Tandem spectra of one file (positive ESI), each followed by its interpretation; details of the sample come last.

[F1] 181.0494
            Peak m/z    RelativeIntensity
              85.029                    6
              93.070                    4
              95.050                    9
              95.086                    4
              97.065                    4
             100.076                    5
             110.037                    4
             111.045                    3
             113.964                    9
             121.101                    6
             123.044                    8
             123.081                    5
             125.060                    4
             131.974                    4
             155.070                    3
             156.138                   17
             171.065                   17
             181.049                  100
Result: Ion formula C9H9O4+; adduct and structure open. May be an in-source fragment. RT 2.9 min.

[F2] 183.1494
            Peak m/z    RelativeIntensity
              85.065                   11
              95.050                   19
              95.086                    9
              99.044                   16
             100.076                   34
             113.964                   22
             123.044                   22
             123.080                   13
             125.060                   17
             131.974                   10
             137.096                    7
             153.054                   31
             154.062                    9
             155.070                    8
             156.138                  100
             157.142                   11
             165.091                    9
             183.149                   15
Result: C10H19N2O+; most likely C10H18N2O as [M+H]+. No structure assigned. Estimated probability 0.81. RT 2.9 min.
Peak formulas, by exact mass: 183.149 C10H19N2O+ (precursor); 156.138 C9H18NO+; 137.096 C9H13O+; 123.080 C8H11O+; 100.076 C5H10NO+; 95.086 C7H11+; 95.050 C6H7O+; 85.065 C5H9O+

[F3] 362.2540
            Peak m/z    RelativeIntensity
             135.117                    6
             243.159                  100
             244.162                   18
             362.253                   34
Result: Ion formula C18H36NO6+; adduct and structure open. Likely class: Carboxylic acids and derivatives. A better scan would help confirm this. Estimated probability 0.96. RT 3.0 min.
Peak formulas, by exact mass: 362.253 C18H36NO6+ (precursor); 243.159 C13H23O4+; 135.117 C10H15+

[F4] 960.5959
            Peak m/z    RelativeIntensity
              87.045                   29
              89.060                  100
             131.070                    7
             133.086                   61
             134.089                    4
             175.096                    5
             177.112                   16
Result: [M+NH4]+ of C42H86O22, probably OCCOCCOCCOCCOCCOCCOCCOCCOCCOCCOCCOCCOCCOCCOCCOCCOCCOCCOCCOCCOCCO. Likely class: Organooxygen compounds. Estimated probability 0.77. RT 2.9 min.
Peak formulas, by exact mass: 177.112 C8H17O4+ (piece *CCOCCOCCOCCO); 175.096 C8H15O4+; 131.070 C6H11O3+; 89.060 C4H9O2+ (piece *CCOCCO); 87.045 C4H7O2+
Ranked candidates for C42H86O22 [M+NH4]+: OCCOCCOCCOCCOCCOCCOCCOCCOCCOCCOCCOCCOCCOCCOCCOCCOCCOCCOCCOCCOCCO: 0.77; other: 0.23

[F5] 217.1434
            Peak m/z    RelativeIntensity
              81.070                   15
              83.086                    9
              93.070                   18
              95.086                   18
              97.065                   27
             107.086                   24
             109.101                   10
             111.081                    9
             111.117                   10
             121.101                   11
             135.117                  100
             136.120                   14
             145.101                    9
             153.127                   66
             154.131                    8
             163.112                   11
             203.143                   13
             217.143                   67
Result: [M+H]+ of C11H20O4, probably Undecanedioic acid, O=C(O)CCCCCCCCCC(=O)O. Likely class: Fatty Acyls. Estimated probability 0.76. RT 3.6 min.
Peak formulas, by exact mass: 217.143 C11H21O4+ (precursor); 163.112 C11H15O+; 153.127 C10H17O+; 145.101 C11H13+; 135.117 C10H15+; 121.101 C9H13+; 111.117 C8H15+; 111.081 C7H11O+; 109.101 C8H13+; 107.086 C8H11+; 97.065 C6H9O+; 95.086 C7H11+; 93.070 C7H9+; 83.086 C6H11+; 81.070 C6H9+
Ranked candidates for C11H20O4 [M+H]+: Undecanedioic acid, O=C(O)CCCCCCCCCC(=O)O: 0.76; other: 0.24

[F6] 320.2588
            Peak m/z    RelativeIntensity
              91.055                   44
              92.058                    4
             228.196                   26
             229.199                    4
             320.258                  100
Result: C20H34NO2+; most likely C20H34NO2 as [M]+. No structure assigned. Likely class: Benzene and substituted derivatives. Estimated probability 0.84. RT 3.6 min.
Peak formulas, by exact mass: 320.258 C20H34NO2+ (precursor); 228.196 C13H26NO2+; 91.055 C7H7+
Ranked candidates for C20H34NO2 [M]+: C[N+](C)(CCCCCCCCCCC(=O)O)Cc1ccccc1 (in silico): 0.16; other: 0.84

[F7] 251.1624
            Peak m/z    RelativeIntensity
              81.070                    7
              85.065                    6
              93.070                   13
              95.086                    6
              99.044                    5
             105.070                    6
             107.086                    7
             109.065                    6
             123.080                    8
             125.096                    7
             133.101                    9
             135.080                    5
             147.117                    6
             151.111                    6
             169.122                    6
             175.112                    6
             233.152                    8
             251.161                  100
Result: Neutral losses: H2O to 233.152. Small ions: 147.117 C11H15+, 107.086 C8H11+, 99.044 C5H7O2+, 95.086 C7H11+, 85.065 C5H9O+, 81.070 C6H9+. Tentative formulas, best first: C13H24NaO3+ (100% of fragment height). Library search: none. RT 3.6 min.

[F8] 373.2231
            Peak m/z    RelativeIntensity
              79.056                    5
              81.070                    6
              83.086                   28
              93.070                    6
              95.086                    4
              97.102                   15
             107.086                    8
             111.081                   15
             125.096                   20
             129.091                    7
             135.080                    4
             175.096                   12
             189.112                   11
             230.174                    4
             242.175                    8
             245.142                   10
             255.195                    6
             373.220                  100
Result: Small ions: 111.081 C7H11O+, 107.086 C8H11+, 97.102 C7H13+, 95.086 C7H11+, 93.070 C7H9+, 83.086 C6H11+, 81.070 C6H9+. Tentative formulas, best first: C20H29N4O3+ (86% of fragment height). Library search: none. RT 3.6 min.

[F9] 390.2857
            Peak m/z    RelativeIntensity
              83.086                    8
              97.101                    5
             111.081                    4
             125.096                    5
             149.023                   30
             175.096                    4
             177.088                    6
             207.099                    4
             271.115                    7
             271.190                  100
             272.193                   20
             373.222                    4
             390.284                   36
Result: Ion formula probably C20H40NO6+. A better scan would help confirm this. Estimated probability 0.65. RT 3.6 min.
Peak formulas, by exact mass: 390.284 C20H40NO6+ (precursor); 271.190 C15H27O4+; 175.096 C8H15O4+; 149.023 C8H5O3+; 125.096 C8H13O+; 111.081 C7H11O+; 97.101 C7H13+; 83.086 C6H11+

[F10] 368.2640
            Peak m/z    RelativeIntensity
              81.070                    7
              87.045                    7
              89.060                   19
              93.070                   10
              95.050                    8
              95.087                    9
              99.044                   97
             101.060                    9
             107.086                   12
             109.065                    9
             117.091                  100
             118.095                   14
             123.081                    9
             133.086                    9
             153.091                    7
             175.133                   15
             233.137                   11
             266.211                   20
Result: Tentative formulas, best first: C17H38NO7+ (80% of fragment height). If right, neutral C17H34O7, [M+NH4]+. Under C17H38NO7+: fragments: 266.211 C16H28NO2+, 175.133 C9H19O3+, 153.091 C9H13O2+, 123.081 C8H11O+, 117.091 C6H13O2+, 109.065 C7H9O+, 107.086 C8H11+, 101.060 C5H9O2+, 99.044 C5H7O2+, 93.070 C7H9+, 89.060 C4H9O2+, 87.045 C4H7O2+, 81.070 C6H9+. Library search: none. RT 3.2 min.

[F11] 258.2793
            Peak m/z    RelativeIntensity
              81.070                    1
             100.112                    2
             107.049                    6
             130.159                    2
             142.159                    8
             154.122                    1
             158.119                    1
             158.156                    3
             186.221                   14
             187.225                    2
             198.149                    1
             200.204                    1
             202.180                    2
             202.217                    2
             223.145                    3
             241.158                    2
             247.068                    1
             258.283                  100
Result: Neutral losses: C4H8 to 202.217. Small ions: 142.159 C9H20N+, 130.159 C8H20N+, 100.112 C6H14N+. Tentative formulas, best first: C16H36NO+ (50% of fragment height). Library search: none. RT 2.9 min.

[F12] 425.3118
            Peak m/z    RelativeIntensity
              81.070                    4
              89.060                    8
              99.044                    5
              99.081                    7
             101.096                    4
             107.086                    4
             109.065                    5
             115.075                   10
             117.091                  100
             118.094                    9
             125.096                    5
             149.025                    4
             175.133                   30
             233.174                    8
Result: [M+H]+ of C21H44O8; probably PPG (7), CC(O)COC(C)COC(C)COC(C)COC(C)COC(C)COC(C)CO or a near isomer. Likely class: Organooxygen compounds. Estimated probability 0.78. RT 3.6 min.
Peak formulas, by exact mass: 233.174 C12H25O4+; 175.133 C9H19O3+; 125.096 C8H13O+; 117.091 C6H13O2+; 115.075 C6H11O2+; 109.065 C7H9O+; 107.086 C8H11+; 101.096 C6H13O+; 99.081 C6H11O+; 99.044 C5H7O2+; 89.060 C4H9O2+; 81.070 C6H9+
Ranked candidates for C21H44O8 [M+H]+: PPG (7), CC(O)COC(C)COC(C)COC(C)COC(C)COC(C)COC(C)CO: 0.34; OCCCOCCCOCCCOCCCOCCCOCCCOCCCO: 0.05; CC(O)COCC(C)OCC(C)OCC(C)OCC(C)OCC(C)OCC(C)O: 0.04; other: 0.57

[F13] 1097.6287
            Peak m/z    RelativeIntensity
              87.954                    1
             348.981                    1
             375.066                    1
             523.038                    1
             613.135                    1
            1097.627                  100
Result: Ion formula probably C48H98NaO25+. This ion alone may not settle the call. RT 3.0 min.

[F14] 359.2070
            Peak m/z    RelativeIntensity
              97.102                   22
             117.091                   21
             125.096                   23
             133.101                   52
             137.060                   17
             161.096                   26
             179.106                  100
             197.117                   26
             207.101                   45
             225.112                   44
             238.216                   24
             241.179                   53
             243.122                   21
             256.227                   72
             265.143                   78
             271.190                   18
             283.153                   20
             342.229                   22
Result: Small ions: 97.102 C7H13+. No confident formula. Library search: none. RT 3.6 min.

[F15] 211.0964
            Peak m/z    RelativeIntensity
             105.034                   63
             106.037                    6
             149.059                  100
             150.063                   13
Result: [M+H]+ of C11H14O4, probably 2-(2-Hydroxyethoxy)ethyl benzoate, O=C(OCCOCCO)c1ccccc1. Likely class: Benzene and substituted derivatives. Estimated probability 0.76. RT 2.9 min.
Peak formulas, by exact mass: 149.059 C9H9O2+ (piece *CCOC(=O)c1ccccc1); 105.034 C7H5O+ benzoyl
Ranked candidates for C11H14O4 [M+H]+: 2-(2-Hydroxyethoxy)ethyl benzoate, O=C(OCCOCCO)c1ccccc1: 0.76; other: 0.24

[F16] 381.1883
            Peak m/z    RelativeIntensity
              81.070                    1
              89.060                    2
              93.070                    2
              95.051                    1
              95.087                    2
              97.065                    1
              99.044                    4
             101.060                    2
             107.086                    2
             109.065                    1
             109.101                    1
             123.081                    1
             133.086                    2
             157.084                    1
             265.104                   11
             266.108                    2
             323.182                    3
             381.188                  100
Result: Ion formula probably C18H30NaO7+. Estimated probability 0.58. RT 3.6 min.
Peak formulas, by exact mass: 381.188 C18H30NaO7+ (precursor); 323.182 C16H28NaO5+; 265.104 C12H18NaO5+; 157.084 C6H14NaO3+; 123.081 C8H11O+; 109.101 C8H13+; 109.065 C7H9O+; 107.086 C8H11+; 101.060 C5H9O2+; 99.044 C5H7O2+; 97.065 C6H9O+; 93.070 C7H9+; 89.060 C4H9O2+; 81.070 C6H9+

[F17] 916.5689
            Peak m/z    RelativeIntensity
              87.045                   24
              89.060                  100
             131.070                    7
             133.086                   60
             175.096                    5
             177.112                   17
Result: [M+NH4]+ of C40H82O21, probably OCCOCCOCCOCCOCCOCCOCCOCCOCCOCCOCCOCCOCCOCCOCCOCCOCCOCCOCCOCCO. Estimated probability 0.77. RT 2.9 min.
Peak formulas, by exact mass: 177.112 C8H17O4+ (piece *CCOCCOCCOCCO); 175.096 C8H15O4+; 131.070 C6H11O3+; 89.060 C4H9O2+ (piece *CCOCCO); 87.045 C4H7O2+
Ranked candidates for C40H82O21 [M+NH4]+: OCCOCCOCCOCCOCCOCCOCCOCCOCCOCCOCCOCCOCCOCCOCCOCCOCCOCCOCCOCCO: 0.77; other: 0.23

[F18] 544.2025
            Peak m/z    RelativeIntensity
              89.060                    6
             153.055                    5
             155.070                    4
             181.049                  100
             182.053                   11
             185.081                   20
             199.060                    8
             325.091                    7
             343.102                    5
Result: Tentatively COc1cc(C(=O)OCC2OC(Oc3cc(OC)c(OC)c(OC)c3)C(O)C(O)C2O)cc(OC)c1O or a related isomer (C24H30O13, [M+NH4]+). Likely class: Tannins. Estimated probability 0.53. RT 2.9 min.
Peak formulas, by exact mass: 343.102 C15H19O9+; 325.091 C15H17O8+; 199.060 C9H11O5+; 185.081 C9H13O4+; 181.049 C9H9O4+; 155.070 C8H11O3+; 153.055 C8H9O3+; 89.060 C4H9O2+
Ranked candidates for C24H30O13 [M+NH4]+: COc1cc(C(=O)OCC2OC(Oc3cc(OC)c(OC)c(OC)c3)C(O)C(O)C2O)cc(OC)c1O: 0.38; other: 0.62

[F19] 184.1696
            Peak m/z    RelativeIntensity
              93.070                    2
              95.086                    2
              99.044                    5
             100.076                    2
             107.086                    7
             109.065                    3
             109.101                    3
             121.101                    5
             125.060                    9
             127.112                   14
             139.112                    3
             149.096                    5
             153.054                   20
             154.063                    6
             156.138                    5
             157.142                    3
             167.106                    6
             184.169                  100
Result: Ion formula probably C11H22NO+. RT 2.9 min.

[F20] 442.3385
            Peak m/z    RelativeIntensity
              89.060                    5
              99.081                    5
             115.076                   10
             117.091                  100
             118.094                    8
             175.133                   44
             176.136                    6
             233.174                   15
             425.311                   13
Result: [M+NH4]+ of C21H44O8; probably PPG (7), CC(O)COC(C)COC(C)COC(C)COC(C)COC(C)COC(C)CO or a near isomer. Likely class: Organooxygen compounds. Estimated probability 0.79. RT 3.6 min.
Peak formulas, by exact mass: 425.311 C21H45O8+; 233.174 C12H25O4+; 175.133 C9H19O3+; 117.091 C6H13O2+; 115.076 C6H11O2+; 99.081 C6H11O+; 89.060 C4H9O2+
Ranked candidates for C21H44O8 [M+NH4]+: PPG (7), CC(O)COC(C)COC(C)COC(C)COC(C)COC(C)COC(C)CO: 0.43; OCCCOCCCOCCCOCCCOCCCOCCCOCCCO: 0.10; CC(O)COCC(C)OCC(C)OCC(C)OCC(C)OCC(C)OCC(C)O: 0.07; other: 0.40

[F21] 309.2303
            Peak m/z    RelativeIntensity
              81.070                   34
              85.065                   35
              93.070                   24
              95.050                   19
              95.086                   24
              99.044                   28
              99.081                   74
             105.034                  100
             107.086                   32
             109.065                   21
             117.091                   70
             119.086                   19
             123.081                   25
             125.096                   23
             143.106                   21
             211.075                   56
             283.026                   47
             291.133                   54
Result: Small ions: 119.086 C9H11+, 109.065 C7H9O+, 107.086 C8H11+, 99.081 C6H11O+, 99.044 C5H7O2+, 95.086 C7H11+, 95.050 C6H7O+, 93.070 C7H9+, 85.065 C5H9O+, 81.070 C6H9+. No confident formula. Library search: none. RT 2.9 min.

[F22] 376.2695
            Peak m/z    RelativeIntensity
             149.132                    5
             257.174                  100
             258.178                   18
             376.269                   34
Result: Ion formula probably C19H38NO6+. This ion alone may not settle the call. Estimated probability 0.52. RT 3.3 min.
Peak formulas, by exact mass: 376.269 C19H38NO6+ (precursor); 257.174 C14H25O4+; 149.132 C11H17+

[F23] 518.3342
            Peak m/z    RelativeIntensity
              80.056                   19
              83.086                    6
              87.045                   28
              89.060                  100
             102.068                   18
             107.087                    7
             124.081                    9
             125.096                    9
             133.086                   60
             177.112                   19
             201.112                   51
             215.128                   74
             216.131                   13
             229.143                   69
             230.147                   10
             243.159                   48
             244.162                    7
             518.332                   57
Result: Small ions: 89.060 C4H9O2+, 87.045 C4H7O2+, 83.086 C6H11+. Commonly read as 89.060 (polyethylene glycol unit), though other structures fit. No confident formula. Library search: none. RT 3.6 min.

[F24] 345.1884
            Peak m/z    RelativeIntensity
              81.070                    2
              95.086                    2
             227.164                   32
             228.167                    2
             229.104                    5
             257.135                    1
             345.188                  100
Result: Small ions: 95.086 C7H11+, 81.070 C6H9+. Tentative formulas, best first: C15H30NaO7+ (84% of fragment height). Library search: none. RT 3.2 min.

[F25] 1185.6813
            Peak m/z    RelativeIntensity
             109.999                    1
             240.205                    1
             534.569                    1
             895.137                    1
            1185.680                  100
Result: Ion formula probably C52H106NaO27+. This ion alone may not settle the call. RT 3.1 min.

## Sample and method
Listed for the study as a whole: Homo sapiens, environmental samples
MS platform: Orbitrap (Q-Exactive)
Study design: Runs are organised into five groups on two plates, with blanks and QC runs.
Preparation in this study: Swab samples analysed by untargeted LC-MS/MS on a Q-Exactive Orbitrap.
Material: swab
